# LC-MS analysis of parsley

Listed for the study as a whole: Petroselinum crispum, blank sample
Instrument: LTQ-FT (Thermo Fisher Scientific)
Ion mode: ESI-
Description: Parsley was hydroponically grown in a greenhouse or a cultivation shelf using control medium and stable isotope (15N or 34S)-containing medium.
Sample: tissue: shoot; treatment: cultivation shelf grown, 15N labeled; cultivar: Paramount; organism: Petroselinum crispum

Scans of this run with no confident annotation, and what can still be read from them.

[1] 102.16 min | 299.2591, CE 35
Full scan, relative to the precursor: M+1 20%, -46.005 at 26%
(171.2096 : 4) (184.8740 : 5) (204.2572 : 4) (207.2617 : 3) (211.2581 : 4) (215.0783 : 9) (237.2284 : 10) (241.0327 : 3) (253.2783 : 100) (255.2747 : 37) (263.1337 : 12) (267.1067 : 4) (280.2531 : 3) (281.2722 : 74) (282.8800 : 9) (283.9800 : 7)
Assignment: Ion formula probably C18H35O3-. Some main peaks are unassigned, so the spectrum may be mixed.

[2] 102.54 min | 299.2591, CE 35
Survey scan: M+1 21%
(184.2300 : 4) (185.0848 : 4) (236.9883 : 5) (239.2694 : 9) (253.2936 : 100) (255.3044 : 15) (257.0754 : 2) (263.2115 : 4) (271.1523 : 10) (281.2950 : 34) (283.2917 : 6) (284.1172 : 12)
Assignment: Ion formula probably C18H35O3-. Some main peaks are unassigned, so the spectrum may be mixed.

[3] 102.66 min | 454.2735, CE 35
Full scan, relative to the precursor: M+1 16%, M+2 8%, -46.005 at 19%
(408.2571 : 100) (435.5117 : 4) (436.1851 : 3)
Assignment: Ranked ion formulas (unconfirmed): C23H40N3O4S-, score 0.45.

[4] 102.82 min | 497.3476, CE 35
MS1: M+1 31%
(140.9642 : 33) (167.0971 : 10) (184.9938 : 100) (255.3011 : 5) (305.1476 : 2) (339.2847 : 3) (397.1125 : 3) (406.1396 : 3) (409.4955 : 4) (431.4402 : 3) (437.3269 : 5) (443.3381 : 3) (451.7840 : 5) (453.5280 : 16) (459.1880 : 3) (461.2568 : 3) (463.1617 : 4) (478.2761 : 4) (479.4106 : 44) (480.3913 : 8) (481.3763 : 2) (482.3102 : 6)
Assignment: Ion formula probably C28H49O7-. Some main peaks are unassigned, so the spectrum may be mixed.

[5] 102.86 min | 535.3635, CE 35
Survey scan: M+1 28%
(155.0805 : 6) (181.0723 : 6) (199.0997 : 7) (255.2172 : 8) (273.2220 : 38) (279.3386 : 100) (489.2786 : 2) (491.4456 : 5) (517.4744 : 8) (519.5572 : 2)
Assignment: Ion formula probably C31H51O7-. Some main peaks are unassigned, so the spectrum may be mixed.

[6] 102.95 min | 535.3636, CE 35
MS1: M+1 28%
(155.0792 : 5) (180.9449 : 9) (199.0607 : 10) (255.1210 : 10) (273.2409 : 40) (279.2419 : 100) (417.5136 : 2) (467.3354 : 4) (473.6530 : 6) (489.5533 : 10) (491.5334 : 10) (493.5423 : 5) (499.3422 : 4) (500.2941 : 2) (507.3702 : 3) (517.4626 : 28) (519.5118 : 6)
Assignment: Ion formula probably C31H51O7-. This scan alone may not settle the call. Some main peaks are unassigned, so the spectrum may be mixed.

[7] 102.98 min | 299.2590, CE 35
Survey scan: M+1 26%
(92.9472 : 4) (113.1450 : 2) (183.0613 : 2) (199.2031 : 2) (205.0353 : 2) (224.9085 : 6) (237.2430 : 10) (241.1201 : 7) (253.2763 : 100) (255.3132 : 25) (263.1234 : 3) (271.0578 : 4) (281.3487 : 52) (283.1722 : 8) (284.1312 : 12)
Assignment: Ion formula probably C18H35O3-. Some main peaks are unassigned, so the spectrum may be mixed.

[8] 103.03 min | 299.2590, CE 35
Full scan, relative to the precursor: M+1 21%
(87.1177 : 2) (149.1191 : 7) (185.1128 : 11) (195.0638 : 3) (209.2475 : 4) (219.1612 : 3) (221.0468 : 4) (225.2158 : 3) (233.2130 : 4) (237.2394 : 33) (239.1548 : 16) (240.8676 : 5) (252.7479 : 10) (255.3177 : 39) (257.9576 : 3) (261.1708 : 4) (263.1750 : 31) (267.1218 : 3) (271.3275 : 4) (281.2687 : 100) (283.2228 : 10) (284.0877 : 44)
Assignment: Ion formula probably C18H35O3-. Some main peaks are unassigned, so the spectrum may be mixed.
